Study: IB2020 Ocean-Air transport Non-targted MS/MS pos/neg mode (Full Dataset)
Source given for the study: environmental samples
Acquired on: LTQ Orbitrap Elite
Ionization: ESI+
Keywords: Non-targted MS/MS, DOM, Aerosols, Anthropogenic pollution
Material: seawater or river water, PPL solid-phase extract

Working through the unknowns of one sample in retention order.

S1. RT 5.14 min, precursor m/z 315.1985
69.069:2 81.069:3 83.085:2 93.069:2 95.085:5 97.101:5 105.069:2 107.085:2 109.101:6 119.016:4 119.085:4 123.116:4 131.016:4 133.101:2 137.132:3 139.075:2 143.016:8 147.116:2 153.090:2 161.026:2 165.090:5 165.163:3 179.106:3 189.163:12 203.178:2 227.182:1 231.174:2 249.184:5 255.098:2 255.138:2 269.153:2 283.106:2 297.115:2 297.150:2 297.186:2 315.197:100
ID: Mass differences fit H2O to 297.186. Tentative formulas, best first: C17H31O3S+ (93% of fragment height). Assuming C17H31O3S+: fragments: 249.184 C16H25O2+, 231.174 C16H23O+, 227.182 C14H27S+, 203.178 C15H23+, 189.163 C14H21+, 179.106 C11H15O2+, 165.163 C12H21+, 165.090 C10H13O2+, 161.026 C6H9O3S+, 153.090 C9H13O2+, 147.116 C11H15+, 143.016 C6H7O2S+, 139.075 C8H11O2+, 137.132 C10H17+, 133.101 C10H13+, 131.016 C5H7O2S+, 123.116 C9H15+, 119.085 C9H11+, 119.016 C4H7O2S+, 109.101 C8H13+, 107.085 C8H11+, 105.069 C8H9+, 97.101 C7H13+, 95.085 C7H11+, 93.069 C7H9+, 83.085 C6H11+, 81.069 C6H9+, 69.069 C5H9+.

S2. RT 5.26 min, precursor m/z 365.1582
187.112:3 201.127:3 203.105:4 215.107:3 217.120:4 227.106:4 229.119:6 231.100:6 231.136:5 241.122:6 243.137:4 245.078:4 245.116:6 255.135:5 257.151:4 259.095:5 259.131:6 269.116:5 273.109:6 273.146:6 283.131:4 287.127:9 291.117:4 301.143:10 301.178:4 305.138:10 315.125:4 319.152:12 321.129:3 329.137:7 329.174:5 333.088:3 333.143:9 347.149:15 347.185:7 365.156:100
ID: C19H25O7+; most likely C19H24O7 as [M+H]+. No structure assigned.
Fragment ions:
- m/z 365.156 precursor
- m/z 329.137 C19H21O5+ (2 H2O lost)
- m/z 319.152 C18H23O5+ (CH2O2 lost)
- m/z 301.143 C18H21O4+ (CH2O2 + H2O lost)
- m/z 287.127 C17H19O4+ (C2H6O3 lost)
- m/z 283.131 C18H19O3+ (CH6O4 lost)
- m/z 269.116 C17H17O3+ (C2H8O4 lost)
- m/z 259.131 C16H19O3+ (C3H6O4 lost)
- m/z 259.095 C15H15O4+ (C4H10O3 lost)
- m/z 245.116 C15H17O3+ (C4H8O4 lost)
- m/z 243.137 C16H19O2+ (C3H6O5 lost)
- m/z 241.122 C16H17O2+ (C3H8O5 lost)
- m/z 231.136 C15H19O2+ (C4H6O5 lost)
- m/z 231.100 C14H15O3+ (C5H10O4 lost)
- m/z 227.106 C15H15O2+ (C4H10O5 lost)
- m/z 217.120 C14H17O2+ (C5H8O5 lost)
- m/z 215.107 C14H15O2+ (C5H10O5 lost)
- m/z 203.105 C13H15O2+ (C6H10O5 lost)
- m/z 201.127 C14H17O+ (C5H8O6 lost)

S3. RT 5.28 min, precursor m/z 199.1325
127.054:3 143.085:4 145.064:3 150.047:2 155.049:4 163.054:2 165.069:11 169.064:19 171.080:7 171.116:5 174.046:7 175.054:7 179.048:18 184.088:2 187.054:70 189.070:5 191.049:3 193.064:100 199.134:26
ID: Best ion formula, uncertain: C11H19O3+. This ion alone may not settle the call.

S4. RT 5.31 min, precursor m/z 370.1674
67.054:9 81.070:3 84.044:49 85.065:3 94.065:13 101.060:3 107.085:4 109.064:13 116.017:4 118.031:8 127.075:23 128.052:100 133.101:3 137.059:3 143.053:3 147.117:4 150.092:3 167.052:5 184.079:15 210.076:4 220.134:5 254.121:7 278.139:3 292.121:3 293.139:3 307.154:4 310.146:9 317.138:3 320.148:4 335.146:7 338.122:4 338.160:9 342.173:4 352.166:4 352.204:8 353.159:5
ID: C18H28NO5S+; most likely C18H27NO5S as [M+H]+. No structure assigned.
Fragment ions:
- m/z 320.148 C17H22NO5+ (CH6S lost)
- m/z 310.146 C16H24NO3S+ (C2H4O2 lost)
- m/z 254.121 C13H20NO2S+ (C5H8O3 lost)
- m/z 184.079 C9H14NOS+ (C9H14O4 lost)
- m/z 167.052 C9H11OS+
- m/z 128.052 C6H10NS+
- m/z 127.075 C7H11O2+
- m/z 118.031 C4H8NOS+
- m/z 116.017 C4H6NOS+
- m/z 109.064 C7H9O+
- m/z 107.085 C8H11+
- m/z 94.065 C6H8N+
- m/z 84.044 C4H6NO+
- m/z 67.054 C5H7+

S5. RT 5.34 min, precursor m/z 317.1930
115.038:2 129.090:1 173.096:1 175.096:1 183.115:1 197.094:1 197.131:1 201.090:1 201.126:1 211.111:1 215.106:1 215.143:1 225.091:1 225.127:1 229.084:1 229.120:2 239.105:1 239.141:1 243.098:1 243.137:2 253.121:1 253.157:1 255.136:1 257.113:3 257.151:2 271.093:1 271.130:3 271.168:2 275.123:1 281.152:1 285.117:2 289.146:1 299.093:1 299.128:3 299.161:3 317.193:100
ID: Likely calcium adduct ion: CaC14H33N2OS+.

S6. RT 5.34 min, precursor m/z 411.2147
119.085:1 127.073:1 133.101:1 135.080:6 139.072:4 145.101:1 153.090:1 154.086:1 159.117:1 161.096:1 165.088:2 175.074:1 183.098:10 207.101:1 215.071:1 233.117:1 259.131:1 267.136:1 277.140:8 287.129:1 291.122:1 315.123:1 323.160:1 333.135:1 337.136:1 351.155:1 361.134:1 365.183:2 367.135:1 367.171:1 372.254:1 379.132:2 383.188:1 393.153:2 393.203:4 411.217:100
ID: Mass differences fit H2O to 393.203. Low-mass fragments fit 153.090 C9H13O2+, 135.080 C9H11O+, 133.101 C10H13+, 119.085 C9H11+.

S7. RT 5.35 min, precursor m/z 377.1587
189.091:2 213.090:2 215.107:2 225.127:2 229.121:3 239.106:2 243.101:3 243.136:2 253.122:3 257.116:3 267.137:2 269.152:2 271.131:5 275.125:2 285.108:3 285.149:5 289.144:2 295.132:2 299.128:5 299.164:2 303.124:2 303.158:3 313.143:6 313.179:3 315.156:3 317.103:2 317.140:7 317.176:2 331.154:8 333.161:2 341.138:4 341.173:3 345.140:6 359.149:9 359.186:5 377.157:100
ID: C20H25O7+; most likely C20H24O7 as [M+H]+. No structure assigned.

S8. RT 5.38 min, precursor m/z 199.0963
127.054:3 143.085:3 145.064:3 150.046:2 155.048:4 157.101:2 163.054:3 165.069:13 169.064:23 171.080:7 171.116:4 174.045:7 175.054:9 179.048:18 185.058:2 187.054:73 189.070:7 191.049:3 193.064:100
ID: Composition C10H15O4+; not identified further. This scan alone may not settle the call.

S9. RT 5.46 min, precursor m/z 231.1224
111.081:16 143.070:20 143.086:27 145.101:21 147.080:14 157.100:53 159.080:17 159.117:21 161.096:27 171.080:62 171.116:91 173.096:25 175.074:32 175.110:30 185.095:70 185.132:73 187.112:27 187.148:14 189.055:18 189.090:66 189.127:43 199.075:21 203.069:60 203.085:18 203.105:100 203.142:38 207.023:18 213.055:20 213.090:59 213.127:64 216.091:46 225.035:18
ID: Best ion formula, uncertain: C11H19O5+. This ion alone may not settle the call.

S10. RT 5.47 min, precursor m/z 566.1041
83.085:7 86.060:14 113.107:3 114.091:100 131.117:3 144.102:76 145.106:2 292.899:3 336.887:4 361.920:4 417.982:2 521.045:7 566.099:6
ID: Low-mass fragments fit 144.102 C7H14NO2+, 114.091 C6H12NO+, 86.060 C4H8NO+, 83.085 C6H11+.

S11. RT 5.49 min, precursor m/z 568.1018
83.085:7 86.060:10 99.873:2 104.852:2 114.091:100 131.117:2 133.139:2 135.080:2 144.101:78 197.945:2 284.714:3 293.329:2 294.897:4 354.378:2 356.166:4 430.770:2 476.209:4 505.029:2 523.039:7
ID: Low-mass fragments fit 144.101 C7H14NO2+, 114.091 C6H12NO+, 86.060 C4H8NO+, 83.085 C6H11+.

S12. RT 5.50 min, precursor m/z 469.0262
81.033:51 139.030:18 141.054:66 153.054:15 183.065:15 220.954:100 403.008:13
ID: Low-mass fragments fit 153.054 C8H9O3+, 141.054 C7H9O3+, 81.033 C5H5O+.

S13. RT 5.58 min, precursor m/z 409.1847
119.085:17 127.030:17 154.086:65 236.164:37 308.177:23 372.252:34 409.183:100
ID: Best ion formula, uncertain: C21H29O8+. This scan alone may not settle the call.

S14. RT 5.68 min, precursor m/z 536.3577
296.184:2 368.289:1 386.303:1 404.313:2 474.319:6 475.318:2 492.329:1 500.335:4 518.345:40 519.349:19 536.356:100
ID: Best ion formula, uncertain: C30H50NO7+.
Fragment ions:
- m/z 536.356 precursor
- m/z 518.345 C30H48NO6+ (H2O lost)
- m/z 500.335 C30H46NO5+ (2 H2O lost)
- m/z 474.319 C28H44NO5+ (C2H6O2 lost)
- m/z 296.184 C16H26NO4+

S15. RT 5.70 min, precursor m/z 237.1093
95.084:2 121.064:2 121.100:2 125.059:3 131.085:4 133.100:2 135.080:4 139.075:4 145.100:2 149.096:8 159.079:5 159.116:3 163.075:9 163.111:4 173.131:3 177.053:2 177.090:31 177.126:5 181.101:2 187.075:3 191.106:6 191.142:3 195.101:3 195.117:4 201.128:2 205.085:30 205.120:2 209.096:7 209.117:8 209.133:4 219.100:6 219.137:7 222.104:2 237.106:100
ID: Best ion formula, uncertain: C11H18NaO4+. Possibly formed in the source.
